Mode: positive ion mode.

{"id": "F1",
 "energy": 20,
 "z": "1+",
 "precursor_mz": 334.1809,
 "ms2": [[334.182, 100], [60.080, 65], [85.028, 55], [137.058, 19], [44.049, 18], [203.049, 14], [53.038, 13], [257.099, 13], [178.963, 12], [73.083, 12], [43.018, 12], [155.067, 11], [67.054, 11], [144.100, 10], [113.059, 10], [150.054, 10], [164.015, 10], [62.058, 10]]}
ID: Ion formula probably C15H28NO7+. The call may need more than this one scan. (p = 0.59). Retention 322 s.
Peak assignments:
  m/z 43.018 C2H3O+
  m/z 53.038 C4H5+
  m/z 67.054 C5H7+
  m/z 85.028 C4H5O2+
  m/z 113.059 C6H9O2+
  m/z 137.058 C8H9O2+
  m/z 150.054 C8H8NO2+
  m/z 257.099 C12H17O6+ loss of C3H11NO
  m/z 334.182 precursor

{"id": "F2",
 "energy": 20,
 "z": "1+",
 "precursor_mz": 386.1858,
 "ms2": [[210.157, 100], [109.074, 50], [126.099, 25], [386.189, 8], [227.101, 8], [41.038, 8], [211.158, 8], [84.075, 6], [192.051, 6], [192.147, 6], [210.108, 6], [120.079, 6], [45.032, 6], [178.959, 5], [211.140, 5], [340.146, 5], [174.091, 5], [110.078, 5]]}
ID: Mass differences fit C6H8O6 to 210.157. Low-mass fragments fit 45.032 C2H5O+, 41.038 C3H5+. Retention 323 s.

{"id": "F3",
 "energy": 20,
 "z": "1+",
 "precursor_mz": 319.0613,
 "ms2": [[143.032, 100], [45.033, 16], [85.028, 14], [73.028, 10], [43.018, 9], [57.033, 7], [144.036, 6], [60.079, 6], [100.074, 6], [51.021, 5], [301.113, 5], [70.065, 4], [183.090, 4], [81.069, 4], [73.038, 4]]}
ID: C12H15O10+; most likely C12H14O10 as [M+H]+. No structure assigned. This scan alone may not settle the call. (p = 0.84). Retention 324 s.
Peak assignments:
  m/z 43.018 C2H3O+
  m/z 45.033 C2H5O+
  m/z 51.021 C4H3+
  m/z 57.033 C3H5O+
  m/z 73.028 C3H5O2+
  m/z 81.069 C6H9+
  m/z 85.028 C4H5O2+
  m/z 143.032 C6H7O4+

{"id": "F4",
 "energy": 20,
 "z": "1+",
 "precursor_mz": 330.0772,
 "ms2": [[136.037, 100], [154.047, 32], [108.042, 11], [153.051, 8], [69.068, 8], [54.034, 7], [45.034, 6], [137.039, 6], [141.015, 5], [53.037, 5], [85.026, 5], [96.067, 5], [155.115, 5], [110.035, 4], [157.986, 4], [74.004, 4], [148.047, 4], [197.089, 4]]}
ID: Ion formula probably C13H16NO9+. This scan alone may not settle the call. (p = 0.78). Retention 324 s.
Peak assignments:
  m/z 45.034 C2H5O+
  m/z 53.037 C4H5+
  m/z 54.034 C3H4N+
  m/z 69.068 C5H9+
  m/z 85.026 C4H5O2+
  m/z 108.042 C6H6NO+
  m/z 154.047 C7H8NO3+

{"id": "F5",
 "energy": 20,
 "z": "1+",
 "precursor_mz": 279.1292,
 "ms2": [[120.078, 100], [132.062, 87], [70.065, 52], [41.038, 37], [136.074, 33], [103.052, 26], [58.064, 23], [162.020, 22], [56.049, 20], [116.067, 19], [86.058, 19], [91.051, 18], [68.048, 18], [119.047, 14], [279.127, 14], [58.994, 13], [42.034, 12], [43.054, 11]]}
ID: C14H19N2O4+; most likely C14H18N2O4 as [M+H]+. No structure assigned. This scan alone may not settle the call. (p = 0.78). Retention 324 s.
Peak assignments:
  m/z 41.038 C3H5+
  m/z 42.034 C2H4N+
  m/z 43.054 C3H7+
  m/z 56.049 C3H6N+
  m/z 58.064 C3H8N+
  m/z 68.048 C4H6N+
  m/z 70.065 C4H8N+
  m/z 86.058 C4H8NO+
  m/z 91.051 C2H7N2O2+
  m/z 103.052 C8H7+
  m/z 119.047 C8H7O+
  m/z 136.074 C8H10NO+
Possible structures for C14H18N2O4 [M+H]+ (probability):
  NC(Cc1ccccc1)C(=O)N1CC(O)CC1C(=O)O (44%)
  not listed (56%)

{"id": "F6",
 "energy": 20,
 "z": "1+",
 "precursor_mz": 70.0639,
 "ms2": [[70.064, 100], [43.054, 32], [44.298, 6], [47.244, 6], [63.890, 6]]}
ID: The ion is C4H8N+. This scan alone may not settle the call. (p = 0.96). Retention 324 s.
Peak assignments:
  m/z 43.054 C3H7+ loss of HCN
  m/z 70.064 precursor

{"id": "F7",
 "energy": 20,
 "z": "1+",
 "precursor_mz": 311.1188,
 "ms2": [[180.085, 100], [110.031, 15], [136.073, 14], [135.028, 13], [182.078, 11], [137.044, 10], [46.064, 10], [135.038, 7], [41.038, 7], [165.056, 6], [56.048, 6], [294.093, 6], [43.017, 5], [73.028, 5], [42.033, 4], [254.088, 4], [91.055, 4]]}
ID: Low-mass fragments fit 56.048 C3H6N+, 46.064 C2H8N+, 41.038 C3H5+. The spectrum may be mixed. Retention 324 s.

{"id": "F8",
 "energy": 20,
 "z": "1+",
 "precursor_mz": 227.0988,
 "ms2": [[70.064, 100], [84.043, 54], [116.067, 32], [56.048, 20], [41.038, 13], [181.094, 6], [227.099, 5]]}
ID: C10H15N2O4+; most likely C10H14N2O4 as [M+H]+. No structure assigned. (p = 0.84). Retention 325 s.
Peak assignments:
  m/z 41.038 C3H5+
  m/z 56.048 C3H6N+
  m/z 70.064 C4H8N+
  m/z 84.043 C4H6NO+
  m/z 181.094 C9H13N2O2+ loss of CH2O2
  m/z 227.099 precursor

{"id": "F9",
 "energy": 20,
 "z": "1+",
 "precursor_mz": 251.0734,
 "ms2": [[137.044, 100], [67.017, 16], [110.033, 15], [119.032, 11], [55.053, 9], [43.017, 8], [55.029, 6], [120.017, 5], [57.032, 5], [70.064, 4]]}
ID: The ion is C10H11N4O4+. This scan alone may not settle the call. (p = 0.95). Retention 325 s.
Peak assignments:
  m/z 43.017 C2H3O+
  m/z 55.029 C2H3N2+
  m/z 55.053 C4H7+
  m/z 67.017 C4H3O+
  m/z 70.064 C4H8N+
  m/z 110.033 C4H4N3O+
  m/z 119.032 C4H7O4+
  m/z 137.044 C5H5N4O+
Possible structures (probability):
  Inosine, O=c1nc[nH]c2c1ncn2C1OC(CO)C(O)C1O as [M+H-H2O]+ (5%)
  O=C1CC(c2cnn3c(=O)[nH]cnc23)OC1CO as [M+H]+ (5%)
  O=c1[nH]cnc2c1ncn2C1OC(CO)C2OC21 as [M+H]+ (4%)
  not listed (86%)

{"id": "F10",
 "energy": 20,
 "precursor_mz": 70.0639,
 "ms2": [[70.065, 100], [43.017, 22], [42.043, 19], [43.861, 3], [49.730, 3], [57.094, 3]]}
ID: The ion is C4H8N+. May be an in-source fragment. Retention 325 s.

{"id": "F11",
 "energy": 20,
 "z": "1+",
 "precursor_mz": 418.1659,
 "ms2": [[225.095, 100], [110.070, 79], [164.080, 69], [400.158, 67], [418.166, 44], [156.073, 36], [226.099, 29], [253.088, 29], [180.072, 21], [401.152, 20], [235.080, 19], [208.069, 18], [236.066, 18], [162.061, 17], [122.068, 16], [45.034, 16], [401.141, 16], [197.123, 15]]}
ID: C19H24N5O6+; most likely C19H23N5O6 as [M+H]+. No structure assigned. This scan alone may not settle the call. (p = 0.80). Retention 326 s.
Peak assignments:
  m/z 45.034 C2H5O+
  m/z 110.070 C5H8N3+
  m/z 164.080 C8H10N3O+
  m/z 197.123 C5H17N4O4+
  m/z 235.080 C10H11N4O3+
  m/z 236.066 C10H10N3O4+
  m/z 253.088 C16H13O3+
  m/z 400.158 C19H22N5O5+ loss of H2O
  m/z 401.141 C19H21N4O6+ loss of NH3
  m/z 418.166 precursor
Possible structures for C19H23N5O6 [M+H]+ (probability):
  NC(CC(=O)O)C(=O)NC(Cc1cnc[nH]1)C(=O)NC(Cc1ccccc1)C(=O)O (30%)
  not listed (70%)

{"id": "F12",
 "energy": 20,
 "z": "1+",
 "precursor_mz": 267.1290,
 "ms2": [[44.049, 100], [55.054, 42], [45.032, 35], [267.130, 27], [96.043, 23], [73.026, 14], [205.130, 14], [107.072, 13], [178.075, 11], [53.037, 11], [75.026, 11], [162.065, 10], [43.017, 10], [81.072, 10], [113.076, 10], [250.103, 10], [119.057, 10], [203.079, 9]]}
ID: Ion formula probably C13H19N2O4+. The call may need more than this one scan. (p = 0.60). Retention 326 s.
Peak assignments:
  m/z 43.017 C2H3O+
  m/z 44.049 C2H6N+
  m/z 45.032 C2H5O+
  m/z 53.037 C4H5+
  m/z 55.054 C4H7+
  m/z 96.043 C5H6NO+
  m/z 203.079 C11H11N2O2+ loss of C2H8O2
  m/z 250.103 C13H16NO4+ loss of NH3
  m/z 267.130 precursor

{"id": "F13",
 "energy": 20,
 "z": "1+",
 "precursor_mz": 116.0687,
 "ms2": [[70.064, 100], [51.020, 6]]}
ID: Ion formula probably C5H10NO2+. May be an in-source fragment. (p = 0.60). Retention 327 s.
Peak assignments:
  m/z 70.064 C4H8N+ loss of CH2O2

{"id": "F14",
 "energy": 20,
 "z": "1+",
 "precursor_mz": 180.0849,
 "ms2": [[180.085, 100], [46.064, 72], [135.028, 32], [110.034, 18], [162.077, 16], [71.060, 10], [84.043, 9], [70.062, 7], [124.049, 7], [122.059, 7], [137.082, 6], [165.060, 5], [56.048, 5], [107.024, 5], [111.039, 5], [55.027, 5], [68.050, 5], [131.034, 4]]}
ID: C7H10N5O+; most likely C7H9N5O as [M+H]+. No structure assigned. (p = 0.96). Retention 327 s.
Peak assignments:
  m/z 55.027 C2H3N2+
  m/z 56.048 C3H6N+
  m/z 68.050 C4H6N+
  m/z 71.060 C3H7N2+
  m/z 84.043 C4H6NO+ loss of C3H4N4
  m/z 107.024 C5H3N2O+ loss of C2H7N3
  m/z 110.034 C4H4N3O+ loss of C3H6N2
  m/z 124.049 C5H6N3O+ loss of C2H4N2
  m/z 135.028 C5H3N4O+ loss of C2H7N
  m/z 137.082 C6H9N4+ loss of HNCO
  m/z 162.077 C7H8N5+ loss of H2O
  m/z 180.085 precursor
Possible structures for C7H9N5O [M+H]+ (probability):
  CN(C)c1nc2nc[nH]c2c(=O)[nH]1 (52%)
  6-(dimethylamino)-3,5-dihydropurin-2-one, CN(C)C1=NC(=O)NC2=NC=NC21 (18%)
  not listed (30%)

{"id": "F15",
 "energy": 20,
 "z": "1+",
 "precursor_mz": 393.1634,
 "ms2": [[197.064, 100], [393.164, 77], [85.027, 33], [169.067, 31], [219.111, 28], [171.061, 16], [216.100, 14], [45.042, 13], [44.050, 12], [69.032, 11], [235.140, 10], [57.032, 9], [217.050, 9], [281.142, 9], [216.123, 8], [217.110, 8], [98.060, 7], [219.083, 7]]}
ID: Low-mass fragments fit 57.032 C3H5O+, 44.050 C2H6N+. Retention 328 s.

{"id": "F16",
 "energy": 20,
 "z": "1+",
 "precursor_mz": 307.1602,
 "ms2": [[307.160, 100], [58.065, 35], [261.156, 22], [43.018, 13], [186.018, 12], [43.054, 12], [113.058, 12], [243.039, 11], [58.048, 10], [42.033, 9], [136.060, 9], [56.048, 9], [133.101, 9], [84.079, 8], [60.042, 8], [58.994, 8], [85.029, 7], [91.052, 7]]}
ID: Mass differences fit CH2O2 to 261.156. Low-mass fragments fit 85.029 C4H5O2+, 84.079 C5H10N+, 60.042 C2H6NO+, 58.065 C3H8N+, 56.048 C3H6N+, 43.054 C3H7+, 43.018 C2H3O+, 42.033 C2H4N+. Commonly read as 84.079 (lysine or pipecolate immonium), though other structures fit. Ranked ion formulas (unconfirmed): C11H23N4O6+, score 0.35; C16H23N2O4+, score 0.12. Retention 328 s.

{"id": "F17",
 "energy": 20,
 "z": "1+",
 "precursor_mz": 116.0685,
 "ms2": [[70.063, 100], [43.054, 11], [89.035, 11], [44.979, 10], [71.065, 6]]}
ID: [M+H]+ of C5H9NO2, probably Proline, O=C(O)C1CCCN1. This scan alone may not settle the call. (p = 0.75). Retention 328 s.
Peak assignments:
  m/z 43.054 C3H7+ loss of C2H3NO2
  m/z 70.063 C4H8N+ pyrrolinium (proline/pyrrolidine immonium)
Possible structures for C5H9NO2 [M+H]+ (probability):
  Proline, O=C(O)C1CCCN1 (75%)
  not listed (25%)

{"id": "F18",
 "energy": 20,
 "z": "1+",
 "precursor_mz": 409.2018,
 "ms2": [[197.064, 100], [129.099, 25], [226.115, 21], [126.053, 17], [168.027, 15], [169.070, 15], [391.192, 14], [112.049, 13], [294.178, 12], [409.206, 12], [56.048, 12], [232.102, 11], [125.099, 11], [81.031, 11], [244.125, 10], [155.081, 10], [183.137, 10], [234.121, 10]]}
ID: Mass differences fit H2O to 391.192. Low-mass fragments fit 56.048 C3H6N+. Retention 328 s.

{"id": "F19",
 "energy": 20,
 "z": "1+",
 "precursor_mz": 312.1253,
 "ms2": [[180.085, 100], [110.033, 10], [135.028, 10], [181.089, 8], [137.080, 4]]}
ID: [M+H]+ of C12H17N5O5, probably N2,N2-Dimethylguanosine, CN(C)c1nc2c(ncn2C2OC(CO)C(O)C2O)c(=O)[nH]1. (p = 0.88). Retention 328 s.
Peak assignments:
  m/z 110.033 C4H4N3O+
Possible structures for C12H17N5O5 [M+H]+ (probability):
  N2,N2-Dimethylguanosine, CN(C)c1nc2c(ncn2C2OC(CO)C(O)C2O)c(=O)[nH]1 (88%)
  not listed (12%)

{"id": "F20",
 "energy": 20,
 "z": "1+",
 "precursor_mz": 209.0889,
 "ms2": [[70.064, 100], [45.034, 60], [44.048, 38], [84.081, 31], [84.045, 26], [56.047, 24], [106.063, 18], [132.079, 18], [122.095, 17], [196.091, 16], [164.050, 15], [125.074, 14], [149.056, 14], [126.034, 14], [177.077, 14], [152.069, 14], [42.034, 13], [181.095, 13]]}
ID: Mass differences fit CO to 181.095. Low-mass fragments fit 84.081 C5H10N+, 84.045 C4H6NO+, 70.064 C4H8N+, 56.047 C3H6N+, 45.034 C2H5O+, 44.048 C2H6N+, 42.034 C2H4N+. Commonly read as 84.081 (lysine or pipecolate immonium), 84.045 (glutamate or glutamine fragment), 70.064 (proline immonium), though other structures fit. Ranked ion formulas (unconfirmed): C10H13N2O3+, score 0.23. Retention 328 s.

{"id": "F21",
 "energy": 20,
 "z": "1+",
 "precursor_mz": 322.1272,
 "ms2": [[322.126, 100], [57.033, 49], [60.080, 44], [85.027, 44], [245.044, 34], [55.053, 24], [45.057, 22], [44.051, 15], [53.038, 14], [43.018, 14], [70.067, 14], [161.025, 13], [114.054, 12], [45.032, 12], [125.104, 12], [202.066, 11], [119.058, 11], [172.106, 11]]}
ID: Ranked ion formulas (unconfirmed): C16H20NO6+, score 0.67. Top candidate: [M+H]+ of C16H19NO6. Assuming C16H20NO6+: fragments: 245.044 C13H9O5+, 202.066 C15H8N+, 114.054 C5H8NO2+, 85.027 C4H5O2+, 70.067 C4H8N+, 60.080 C3H10N+, 57.033 C3H5O+, 55.053 C4H7+, 53.038 C4H5+, 45.032 C2H5O+, 44.051 C2H6N+, 43.018 C2H3O+. Retention 329 s.

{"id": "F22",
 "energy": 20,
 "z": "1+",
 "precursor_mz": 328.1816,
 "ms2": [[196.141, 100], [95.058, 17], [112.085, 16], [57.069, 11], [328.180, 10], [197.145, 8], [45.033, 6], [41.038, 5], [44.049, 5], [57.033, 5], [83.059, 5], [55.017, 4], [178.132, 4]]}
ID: C15H26N3O5+; most likely C15H25N3O5 as [M+H]+. No structure assigned. Retention 329 s.

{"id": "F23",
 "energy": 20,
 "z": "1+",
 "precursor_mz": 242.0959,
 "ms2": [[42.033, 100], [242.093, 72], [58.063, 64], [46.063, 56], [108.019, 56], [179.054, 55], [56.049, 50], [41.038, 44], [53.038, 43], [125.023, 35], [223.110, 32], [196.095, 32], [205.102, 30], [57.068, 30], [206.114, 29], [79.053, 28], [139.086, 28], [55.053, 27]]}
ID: Low-mass fragments fit 58.063 C3H8N+, 57.068 C4H9+, 56.049 C3H6N+, 55.053 C4H7+, 46.063 C2H8N+, 42.033 C2H4N+, 41.038 C3H5+. Retention 330 s.

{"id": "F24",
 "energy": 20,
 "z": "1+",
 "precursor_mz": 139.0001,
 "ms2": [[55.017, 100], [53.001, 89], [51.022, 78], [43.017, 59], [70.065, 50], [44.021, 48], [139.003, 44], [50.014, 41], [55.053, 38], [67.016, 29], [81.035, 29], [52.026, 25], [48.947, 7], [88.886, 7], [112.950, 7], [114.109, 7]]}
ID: Mass differences fit C3H2O3 to 53.001. Low-mass fragments fit 55.017 C3H3O+, 43.017 C2H3O+. Retention 330 s.

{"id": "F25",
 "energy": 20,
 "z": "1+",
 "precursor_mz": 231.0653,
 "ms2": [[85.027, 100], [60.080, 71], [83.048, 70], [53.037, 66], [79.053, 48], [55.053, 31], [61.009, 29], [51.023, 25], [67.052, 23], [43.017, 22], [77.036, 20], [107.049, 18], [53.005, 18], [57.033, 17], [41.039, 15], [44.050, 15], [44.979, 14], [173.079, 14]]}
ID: Ion formula probably C10H15O4S+. This scan alone may not settle the call. (p = 0.79). Retention 330 s.
Peak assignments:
  m/z 41.039 C3H5+
  m/z 43.017 C2H3O+
  m/z 44.979 CHS+
  m/z 51.023 C4H3+
  m/z 53.037 C4H5+
  m/z 55.053 C4H7+
  m/z 57.033 C3H5O+
  m/z 61.009 C2H5S+
  m/z 67.052 C5H7+
  m/z 77.036 C6H5+
  m/z 79.053 C6H7+
  m/z 83.048 C5H7O+
  m/z 85.027 C4H5O2+
  m/z 107.049 C7H7O+
  m/z 173.079 C8H13O4+ loss of C2H2S

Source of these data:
Organism or sample type: Homo sapiens
Instrument: Bruker TIMS tof MS
Extract: untreated raw urine
Material: urine
Sample: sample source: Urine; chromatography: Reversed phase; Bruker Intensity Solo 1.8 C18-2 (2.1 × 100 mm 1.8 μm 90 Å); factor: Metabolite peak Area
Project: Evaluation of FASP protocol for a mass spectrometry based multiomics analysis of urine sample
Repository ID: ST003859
